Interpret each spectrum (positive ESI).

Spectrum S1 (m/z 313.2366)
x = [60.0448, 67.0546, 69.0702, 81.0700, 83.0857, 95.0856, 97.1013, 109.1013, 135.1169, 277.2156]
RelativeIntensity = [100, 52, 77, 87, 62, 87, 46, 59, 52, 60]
Neutral losses: 2 H2O to 277.2156. By mass alone: 95.0856 C7H11+, 83.0857 C6H11+, 81.0700 C6H9+, 69.0702 C5H9+, 60.0448 C2H6NO+. Formula: undetermined. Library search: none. Eluted at 4.4 min.

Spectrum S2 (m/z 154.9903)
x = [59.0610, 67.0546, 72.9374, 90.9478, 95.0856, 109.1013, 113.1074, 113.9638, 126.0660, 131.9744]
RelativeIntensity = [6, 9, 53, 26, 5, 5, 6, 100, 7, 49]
Likely inorganic or metal-containing ion. Eluted at 5.0 min.

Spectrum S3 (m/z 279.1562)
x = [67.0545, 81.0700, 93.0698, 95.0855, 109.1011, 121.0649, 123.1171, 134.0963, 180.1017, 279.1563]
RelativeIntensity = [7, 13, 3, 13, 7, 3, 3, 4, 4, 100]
Peaks explained: 121.0649 C8H9O+, 109.1011 C8H13+, 95.0855 C7H11+, 93.0698 C7H9+, 81.0700 C6H9+, 67.0545 C5H7+. Best ion formula, uncertain: C14H24NaO4+. Eluted at 2.9 min.

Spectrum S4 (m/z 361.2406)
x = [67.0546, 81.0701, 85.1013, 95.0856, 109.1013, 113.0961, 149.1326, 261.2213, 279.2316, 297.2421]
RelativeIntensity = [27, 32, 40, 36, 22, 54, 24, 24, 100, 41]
By mass alone: 113.0961 C7H13O+, 95.0856 C7H11+, 85.1013 C6H13+, 81.0701 C6H9+, 67.0546 C5H7+. Formula candidates: C19H37O4S+ (score 0.47, explains 100%). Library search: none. Eluted at 3.6 min.

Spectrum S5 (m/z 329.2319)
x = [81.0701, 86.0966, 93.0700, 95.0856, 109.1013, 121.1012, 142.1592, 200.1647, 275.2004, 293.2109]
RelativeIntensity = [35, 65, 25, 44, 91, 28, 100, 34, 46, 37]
Neutral losses: 2 H2O to 293.2109, 3 H2O to 275.2004. By mass alone: 142.1592 C9H20N+, 109.1013 C8H13+, 95.0856 C7H11+, 86.0966 C5H12N+, 81.0701 C6H9+. Formula: undetermined. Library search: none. Eluted at 3.2 min.

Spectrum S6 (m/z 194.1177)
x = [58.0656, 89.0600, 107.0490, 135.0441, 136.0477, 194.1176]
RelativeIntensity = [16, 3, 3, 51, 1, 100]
Neutral losses: C3H9N to 135.0441. Main product ions: 135.0441 C8H7O2+, 58.0656 C3H8N+. Likely formula C11H16NO2 ([M]+, ion C11H16NO2+). Eluted at 4.8 min.
Candidates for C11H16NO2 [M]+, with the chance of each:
  (4-carboxyphenyl)methyl-trimethylazanium, C[N+](C)(C)Cc1ccc(C(=O)O)cc1, p=57%
  (3-carboxyphenyl)methyl-trimethylazanium, C[N+](C)(C)Cc1cccc(C(=O)O)c1, p=6%
  not listed, p=37%

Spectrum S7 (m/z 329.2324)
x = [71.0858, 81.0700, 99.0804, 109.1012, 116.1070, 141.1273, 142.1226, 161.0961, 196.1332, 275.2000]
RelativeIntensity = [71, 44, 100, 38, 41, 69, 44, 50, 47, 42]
Neutral losses: 3 H2O to 275.2000. Best ion formula, uncertain: C18H33O5+. Eluted at 2.8 min.

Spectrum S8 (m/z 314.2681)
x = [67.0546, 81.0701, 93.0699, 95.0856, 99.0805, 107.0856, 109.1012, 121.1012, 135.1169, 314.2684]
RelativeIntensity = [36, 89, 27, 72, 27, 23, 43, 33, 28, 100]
Fragments: 109.1012 C8H13+, 95.0856 C7H11+, 81.0701 C6H9+. A weak lead: FA 18:2;O, C18H32O3, [M+NH4]+. Eluted at 2.9 min.

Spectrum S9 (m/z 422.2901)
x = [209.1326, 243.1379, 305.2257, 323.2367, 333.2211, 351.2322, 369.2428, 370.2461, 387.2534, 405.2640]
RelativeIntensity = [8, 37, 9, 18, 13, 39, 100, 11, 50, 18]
Neutral losses: NH3 to 405.2640, H2O + NH3 to 387.2534. Main product ions: 387.2534 C24H35O4+, 369.2428 C24H33O3+. [M+NH4]+ of C24H36O5; probably 3a-7,12-diketo-cholanic-acid, CC(CCC(=O)O)C1CCC2C3C(=O)CC4CC(O)CCC4(C)C3CC(=O)C12C or a near isomer. Class: Steroids and steroid derivatives. Eluted at 3.2 min.
Candidates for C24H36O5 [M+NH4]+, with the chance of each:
  3a-7,12-diketo-cholanic-acid, CC(CCC(=O)O)C1CCC2C3C(=O)CC4CC(O)CCC4(C)C3CC(=O)C12C, p=38%
  3alpha-Hydroxy-1,7-dioxo-5beta-cholan-24-oic Acid, CC(CCC(=O)O)C1CCC2C3C(=O)CC4CC(O)CC(=O)C4(C)C3CCC12C, p=6%
  CC12CCC(O)CC1CC(=O)C1(C)C2CC(=O)C2(C)C(CCCC(=O)O)CCC21, p=3%
  not listed, p=53%

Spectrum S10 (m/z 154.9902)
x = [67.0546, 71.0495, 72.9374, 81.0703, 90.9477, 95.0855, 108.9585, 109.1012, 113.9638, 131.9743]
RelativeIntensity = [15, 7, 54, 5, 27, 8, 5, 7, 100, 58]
Likely inorganic or metal-containing ion. Eluted at 4.6 min.

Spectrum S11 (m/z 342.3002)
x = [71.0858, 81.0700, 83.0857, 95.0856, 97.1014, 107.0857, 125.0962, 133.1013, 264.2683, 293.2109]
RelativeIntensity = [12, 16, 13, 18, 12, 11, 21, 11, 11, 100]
Peaks explained: 125.0962 C8H13O+, 97.1014 C7H13+, 95.0856 C7H11+, 83.0857 C6H11+, 81.0700 C6H9+, 71.0858 C5H11+. Likely formula C20H36O3 ([M+NH4]+, ion C20H40NO3+). Eluted at 4.7 min.

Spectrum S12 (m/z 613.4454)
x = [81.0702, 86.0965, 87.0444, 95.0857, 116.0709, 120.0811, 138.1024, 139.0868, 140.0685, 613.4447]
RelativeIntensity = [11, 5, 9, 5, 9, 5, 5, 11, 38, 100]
By mass alone: 139.0868 C7H11N2O+, 138.1024 C7H12N3+, 116.0709 C5H10NO2+, 87.0444 C4H7O2+, 81.0702 C6H9+. Formula: undetermined. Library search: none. Eluted at 5.5 min.

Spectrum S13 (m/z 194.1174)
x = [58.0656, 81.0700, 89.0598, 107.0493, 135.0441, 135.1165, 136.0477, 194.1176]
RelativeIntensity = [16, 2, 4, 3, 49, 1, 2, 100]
Neutral losses: C3H9N to 135.0441. Main product ions: 135.0441 C8H7O2+, 58.0656 C3H8N+. Likely formula C11H16NO2 ([M]+, ion C11H16NO2+). Eluted at 4.7 min.
Candidates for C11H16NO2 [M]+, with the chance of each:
  (4-carboxyphenyl)methyl-trimethylazanium, C[N+](C)(C)Cc1ccc(C(=O)O)cc1, p=57%
  (3-carboxyphenyl)methyl-trimethylazanium, C[N+](C)(C)Cc1cccc(C(=O)O)c1, p=6%
  not listed, p=37%

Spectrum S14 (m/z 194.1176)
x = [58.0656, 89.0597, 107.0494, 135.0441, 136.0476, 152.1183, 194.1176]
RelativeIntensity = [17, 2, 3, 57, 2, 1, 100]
Neutral losses: C3H9N to 135.0441. Fragment formulas: 135.0441 C8H7O2+, 107.0494 C7H7O+, 58.0656 C3H8N+. Likely formula C11H16NO2 ([M]+, ion C11H16NO2+). Eluted at 5.0 min.
Candidates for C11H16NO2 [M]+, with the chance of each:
  (4-carboxyphenyl)methyl-trimethylazanium, C[N+](C)(C)Cc1ccc(C(=O)O)cc1, p=57%
  (3-carboxyphenyl)methyl-trimethylazanium, C[N+](C)(C)Cc1cccc(C(=O)O)c1, p=6%
  not listed, p=37%

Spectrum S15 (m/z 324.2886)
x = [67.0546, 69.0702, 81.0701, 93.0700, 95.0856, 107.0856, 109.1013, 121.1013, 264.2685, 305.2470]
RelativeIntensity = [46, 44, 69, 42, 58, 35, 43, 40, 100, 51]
Neutral losses: C2H4O2 to 264.2685. Assigned ions: 264.2685 C18H34N+, 81.0701 C6H9+. A weak lead: Cer 20:1;O2, C20H39NO3, [M+H-H2O]+. Eluted at 5.0 min.

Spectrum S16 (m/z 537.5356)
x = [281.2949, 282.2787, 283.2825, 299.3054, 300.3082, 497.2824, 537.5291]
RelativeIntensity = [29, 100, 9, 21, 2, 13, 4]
Assigned ions: 299.3054 C18H39N2O+, 282.2787 C18H36NO+, 281.2949 C18H37N2+. [M+H]+ of C34H68N2O2; a weak lead is N-[2-(hexadecanoylamino)ethyl]hexadecanamide, CCCCCCCCCCCCCCCC(=O)NCCNC(=O)CCCCCCCCCCCCCCC or something close to it. Class: Fatty Acyls. Eluted at 5.4 min.
Candidates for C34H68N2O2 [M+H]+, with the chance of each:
  N-[2-(hexadecanoylamino)ethyl]hexadecanamide, CCCCCCCCCCCCCCCC(=O)NCCNC(=O)CCCCCCCCCCCCCCC, p=68%
  not listed, p=32%

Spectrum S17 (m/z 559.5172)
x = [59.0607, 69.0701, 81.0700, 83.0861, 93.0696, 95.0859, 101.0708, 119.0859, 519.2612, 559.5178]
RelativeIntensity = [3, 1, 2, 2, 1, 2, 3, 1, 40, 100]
Best ion formula, uncertain: C34H68N2NaO2+. Another ion of the same compound would help confirm this. Eluted at 5.5 min.

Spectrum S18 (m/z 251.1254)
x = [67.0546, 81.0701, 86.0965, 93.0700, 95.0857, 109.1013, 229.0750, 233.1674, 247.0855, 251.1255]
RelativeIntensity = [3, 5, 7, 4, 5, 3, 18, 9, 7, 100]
By mass alone: 95.0857 C7H11+, 93.0700 C7H9+, 86.0965 C5H12N+, 81.0701 C6H9+, 67.0546 C5H7+. Formula: undetermined. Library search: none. Eluted at 2.5 min.

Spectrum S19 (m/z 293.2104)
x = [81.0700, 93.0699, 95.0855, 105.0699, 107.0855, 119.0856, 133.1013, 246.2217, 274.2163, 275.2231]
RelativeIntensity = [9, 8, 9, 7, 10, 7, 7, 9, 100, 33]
Main product ions: 107.0855 C8H11+, 95.0855 C7H11+, 81.0700 C6H9+. The ion is C18H29O3+. Eluted at 2.8 min.

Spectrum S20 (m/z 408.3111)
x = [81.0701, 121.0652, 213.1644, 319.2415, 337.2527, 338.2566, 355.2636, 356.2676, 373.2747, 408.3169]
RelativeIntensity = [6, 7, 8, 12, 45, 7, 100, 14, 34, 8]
Neutral losses: H2O + NH3 to 373.2747. Peaks explained: 355.2636 C24H35O2+, 337.2527 C24H33O+. [M+NH4]+ of C24H38O4; a weak lead is 7alpha-hydroxy-3-oxo-5beta-cholan-24-oate, CC(CCC(=O)O)C1CCC2C3C(O)CC4CC(=O)CCC4(C)C3CCC12C or something close to it. Class: Steroids and steroid derivatives. Eluted at 4.0 min.
Candidates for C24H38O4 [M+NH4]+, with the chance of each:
  Apocholic acid, CC(CCC(=O)O)C1CCC2=C3CCC4CC(O)CCC4(C)C3CC(O)C21C, p=30%
  7alpha-hydroxy-3-oxo-5beta-cholan-24-oate, CC(CCC(=O)O)C1CCC2C3C(O)CC4CC(=O)CCC4(C)C3CCC12C, p=12%
  not listed, p=58%

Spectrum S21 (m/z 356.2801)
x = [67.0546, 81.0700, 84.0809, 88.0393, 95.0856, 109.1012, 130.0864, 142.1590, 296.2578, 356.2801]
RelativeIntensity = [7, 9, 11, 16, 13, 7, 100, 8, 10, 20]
Fragments: 130.0864 C6H12NO2+, 95.0856 C7H11+, 88.0393 C3H6NO2+. Best ion formula, uncertain: C20H38NO4+. Eluted at 4.2 min.

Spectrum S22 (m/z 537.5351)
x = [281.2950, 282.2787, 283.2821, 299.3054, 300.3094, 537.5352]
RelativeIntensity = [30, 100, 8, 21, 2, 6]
Peaks explained: 299.3054 C18H39N2O+, 282.2787 C18H36NO+, 281.2950 C18H37N2+. [M+H]+ of C34H68N2O2; a weak lead is N-[2-(hexadecanoylamino)ethyl]hexadecanamide, CCCCCCCCCCCCCCCC(=O)NCCNC(=O)CCCCCCCCCCCCCCC or something close to it. Class: Fatty Acyls. Eluted at 5.2 min.
Candidates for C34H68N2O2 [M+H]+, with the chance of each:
  N-[2-(hexadecanoylamino)ethyl]hexadecanamide, CCCCCCCCCCCCCCCC(=O)NCCNC(=O)CCCCCCCCCCCCCCC, p=68%
  not listed, p=32%

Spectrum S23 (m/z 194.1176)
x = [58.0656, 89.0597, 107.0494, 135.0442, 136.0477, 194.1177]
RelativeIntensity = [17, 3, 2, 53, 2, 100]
Neutral losses: C3H9N to 135.0442. Fragment formulas: 135.0442 C8H7O2+, 107.0494 C7H7O+, 58.0656 C3H8N+. Likely formula C11H16NO2 ([M]+, ion C11H16NO2+). Eluted at 5.2 min.
Candidates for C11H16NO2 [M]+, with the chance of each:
  (4-carboxyphenyl)methyl-trimethylazanium, C[N+](C)(C)Cc1ccc(C(=O)O)cc1, p=57%
  (3-carboxyphenyl)methyl-trimethylazanium, C[N+](C)(C)Cc1cccc(C(=O)O)c1, p=6%
  not listed, p=37%

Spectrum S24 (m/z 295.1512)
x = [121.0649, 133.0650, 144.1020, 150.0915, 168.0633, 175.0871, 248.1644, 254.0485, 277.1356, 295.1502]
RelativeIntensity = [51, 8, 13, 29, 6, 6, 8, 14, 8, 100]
Best ion formula, uncertain: C14H24NaO5+. Another ion of the same compound would help confirm this. Eluted at 2.2 min.

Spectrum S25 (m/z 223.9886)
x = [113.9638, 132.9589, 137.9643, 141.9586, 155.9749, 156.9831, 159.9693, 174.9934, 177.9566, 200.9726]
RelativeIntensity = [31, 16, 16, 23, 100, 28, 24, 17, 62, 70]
Likely inorganic or metal-containing ion. Eluted at 5.5 min.

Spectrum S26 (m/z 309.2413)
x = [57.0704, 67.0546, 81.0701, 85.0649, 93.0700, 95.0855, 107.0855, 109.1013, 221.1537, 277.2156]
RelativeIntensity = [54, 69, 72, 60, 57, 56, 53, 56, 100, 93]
Neutral losses: CH4O to 277.2156. Main product ions: 277.2156 C18H29O2+, 221.1537 C14H21O2+. A weak lead: FA 18:3;O methyl ester, C19H32O3, [M+H]+. Eluted at 4.6 min.

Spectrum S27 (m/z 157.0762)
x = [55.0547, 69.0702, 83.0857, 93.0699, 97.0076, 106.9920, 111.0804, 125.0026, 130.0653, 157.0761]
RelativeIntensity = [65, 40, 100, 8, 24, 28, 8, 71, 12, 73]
Neutral losses: HCN to 130.0653. Best ion formula, uncertain: C10H9N2+. This spectrum alone may not be enough to confirm it. Eluted at 2.0 min.

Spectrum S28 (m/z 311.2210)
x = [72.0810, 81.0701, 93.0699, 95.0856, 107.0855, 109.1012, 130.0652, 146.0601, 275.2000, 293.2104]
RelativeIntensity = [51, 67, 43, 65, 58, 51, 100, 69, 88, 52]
Neutral losses: H2O to 293.2104, 2 H2O to 275.2000. Fragments: 275.2000 C18H27O2+, 95.0856 C7H11+, 81.0701 C6H9+. The ion is C18H31O4+. Eluted at 2.9 min.

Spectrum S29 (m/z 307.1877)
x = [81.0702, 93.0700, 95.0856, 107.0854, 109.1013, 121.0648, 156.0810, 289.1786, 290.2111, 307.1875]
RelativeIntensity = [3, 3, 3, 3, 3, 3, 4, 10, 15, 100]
Neutral losses: H2O to 289.1786. Best ion formula, uncertain: C16H28NaO4+. This spectrum alone may not be enough to confirm it. Eluted at 3.5 min.

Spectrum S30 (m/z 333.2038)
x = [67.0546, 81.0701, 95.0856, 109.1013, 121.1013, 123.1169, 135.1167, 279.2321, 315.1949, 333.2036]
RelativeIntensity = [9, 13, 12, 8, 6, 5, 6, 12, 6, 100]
Neutral losses: H2O to 315.1949. Assigned ions: 95.0856 C7H11+, 81.0701 C6H9+, 67.0546 C5H7+. Best ion formula, uncertain: C18H30NaO4+. Eluted at 3.5 min.

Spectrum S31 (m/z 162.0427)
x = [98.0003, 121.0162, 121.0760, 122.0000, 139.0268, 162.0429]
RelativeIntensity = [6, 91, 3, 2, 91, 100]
Likely calcium adduct ion: CaC2H10N4O2+. Eluted at 5.5 min.

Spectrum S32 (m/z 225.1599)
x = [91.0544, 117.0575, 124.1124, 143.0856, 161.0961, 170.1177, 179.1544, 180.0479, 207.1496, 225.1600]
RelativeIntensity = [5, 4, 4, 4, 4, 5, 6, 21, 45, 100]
Neutral losses: H2O to 207.1496, CH2O2 to 179.1544. Assigned ions: 207.1496 C12H19N2O+, 179.1544 C11H19N2+. Likely formula C12H20N2O2 ([M+H]+, ion C12H21N2O2+). Eluted at 1.8 min.

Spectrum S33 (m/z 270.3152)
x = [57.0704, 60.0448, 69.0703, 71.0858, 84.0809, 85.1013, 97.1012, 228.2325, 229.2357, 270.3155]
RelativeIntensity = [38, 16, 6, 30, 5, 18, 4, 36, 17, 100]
The ion is C18H40N+. This scan alone may not settle the call. Eluted at 5.3 min.

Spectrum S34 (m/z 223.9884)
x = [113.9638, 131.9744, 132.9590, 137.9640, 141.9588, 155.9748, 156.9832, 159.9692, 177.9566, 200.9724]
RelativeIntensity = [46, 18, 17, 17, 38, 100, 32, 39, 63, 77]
Likely inorganic or metal-containing ion. Eluted at 5.2 min.

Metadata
Source given for the study: environmental samples
Mass spectrometer: Q Exactive
Preparation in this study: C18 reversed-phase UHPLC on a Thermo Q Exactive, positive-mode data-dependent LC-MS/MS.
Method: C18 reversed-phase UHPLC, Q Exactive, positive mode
Study: EMP 500 Metabolomics
Tags: EMP500, Earth Microbiome Project, Metabolomics
